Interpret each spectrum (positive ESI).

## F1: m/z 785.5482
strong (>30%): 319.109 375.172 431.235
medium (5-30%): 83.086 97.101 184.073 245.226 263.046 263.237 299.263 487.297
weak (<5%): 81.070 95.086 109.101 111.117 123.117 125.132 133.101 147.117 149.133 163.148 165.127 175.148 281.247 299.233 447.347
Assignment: By mass alone: 97.101 C7H13+, 83.086 C6H11+. Retention time: 6.0 min.

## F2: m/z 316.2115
strong (>30%): 102.091 [C5H12NO+] 123.117 [C9H15+] 316.211 [precursor]
medium (5-30%): 81.070 [C6H9+] 88.076 [C4H10NO+] 99.080 [C6H11O+] 109.101 [C8H13+] 115.039 [C5H7O3+] 179.107 216.123 [C10H18NO4+] 298.274
weak (<5%): 89.108 134.909 211.134 [C12H19O3+]
Assignment: Tentative composition C16H30NO5+. Retention time: 3.7 min.
Structure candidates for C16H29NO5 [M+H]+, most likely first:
  COC(=O)CCC(=O)OCCN1C(C)(C)CC(O)CC1(C)C: 0.39
  something else: 0.61

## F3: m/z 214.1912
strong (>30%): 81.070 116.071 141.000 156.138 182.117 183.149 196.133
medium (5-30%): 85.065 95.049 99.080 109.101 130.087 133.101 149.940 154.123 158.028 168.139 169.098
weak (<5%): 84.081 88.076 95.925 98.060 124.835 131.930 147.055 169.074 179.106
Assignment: Neutral losses: CH5N to 183.149. By mass alone: 168.139 C10H18NO+, 156.138 C9H18NO+, 154.123 C9H16NO+, 109.101 C8H13+, 99.080 C6H11O+, 85.065 C5H9O+, 81.070 C6H9+. Retention time: 2.7 min.

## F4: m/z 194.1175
strong (>30%): 135.044 [C8H7O2+] 194.117 [precursor]
medium (5-30%): 149.071 176.070
weak (<5%): 86.096 107.049 [C7H7O+] 109.076 110.071 120.080 121.076 121.084 123.055 134.060 135.091 141.970 148.039 148.076 149.023 149.059 149.106 152.070 166.097 170.972 176.118 177.102 177.138
Assignment: Composition C11H16NO2+; not identified further. A better scan would help confirm this. Retention time: 1.4 min.

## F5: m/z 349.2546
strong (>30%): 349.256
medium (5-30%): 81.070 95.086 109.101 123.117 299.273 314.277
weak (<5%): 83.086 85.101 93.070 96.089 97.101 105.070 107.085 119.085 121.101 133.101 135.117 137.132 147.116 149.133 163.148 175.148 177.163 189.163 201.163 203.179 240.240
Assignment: By mass alone: 163.148 C12H19+, 149.133 C11H17+, 147.116 C11H15+, 137.132 C10H17+, 135.117 C10H15+, 133.101 C10H13+, 123.117 C9H15+, 121.101 C9H13+, 119.085 C9H11+, 109.101 C8H13+, 107.085 C8H11+, 105.070 C8H9+, 97.101 C7H13+, 95.086 C7H11+, 93.070 C7H9+, 85.101 C6H13+, 83.086 C6H11+, 81.070 C6H9+. Retention time: 6.3 min.

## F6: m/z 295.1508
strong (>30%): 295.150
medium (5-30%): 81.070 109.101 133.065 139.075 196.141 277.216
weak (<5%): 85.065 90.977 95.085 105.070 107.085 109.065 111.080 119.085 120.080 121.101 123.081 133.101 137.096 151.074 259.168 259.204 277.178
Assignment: By mass alone: 137.096 C9H13O+, 133.101 C10H13+, 123.081 C8H11O+, 121.101 C9H13+, 120.080 C8H10N+, 119.085 C9H11+, 111.080 C7H11O+, 109.101 C8H13+, 109.065 C7H9O+, 107.085 C8H11+, 105.070 C8H9+, 95.085 C7H11+, 85.065 C5H9O+, 81.070 C6H9+. Retention time: 3.8 min.

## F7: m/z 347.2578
strong (>30%): 81.070 [C6H9+] 91.054 [C7H7+] 95.086 [C7H11+] 99.080 [C6H11O+] 109.101 [C8H13+] 117.070 [C9H9+] 119.085 [C9H11+] 121.101 [C9H13+] 131.085 [C10H11+] 133.101 [C10H13+] 151.112 [C10H15O+] 231.174 [C16H23O+] 245.063 287.109 329.247 [C22H33O2+]
medium (5-30%): 93.070 [C7H9+] 105.070 [C8H9+] 107.085 [C8H11+] 123.117 [C9H15+] 129.070 [C10H9+] 143.086 [C11H11+] 145.101 [C11H13+] 147.117 [C11H15+] 149.096 [C10H13O+] 171.117 [C13H15+] 197.133 215.143 [C15H19O+] 286.102
Assignment: Composition C22H35O3+; not identified further. Retention time: 5.7 min.

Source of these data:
Organism: Homo sapiens
Instrument: Q Exactive
Study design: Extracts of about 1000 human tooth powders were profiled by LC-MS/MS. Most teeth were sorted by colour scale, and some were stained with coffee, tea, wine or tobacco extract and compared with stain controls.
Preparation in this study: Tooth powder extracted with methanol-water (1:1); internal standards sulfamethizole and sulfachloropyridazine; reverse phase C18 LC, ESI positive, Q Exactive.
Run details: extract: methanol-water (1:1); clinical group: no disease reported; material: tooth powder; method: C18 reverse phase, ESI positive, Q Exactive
Dataset: phase2 1000 teeth
